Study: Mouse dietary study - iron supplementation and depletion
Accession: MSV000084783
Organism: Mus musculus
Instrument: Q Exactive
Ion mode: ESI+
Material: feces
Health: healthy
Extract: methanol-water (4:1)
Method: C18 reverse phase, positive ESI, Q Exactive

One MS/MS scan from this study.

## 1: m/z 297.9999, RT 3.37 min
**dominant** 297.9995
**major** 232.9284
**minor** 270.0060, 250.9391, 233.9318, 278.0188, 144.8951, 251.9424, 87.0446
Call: Reads as inorganic or metal-containing ion. (p = 0.65)
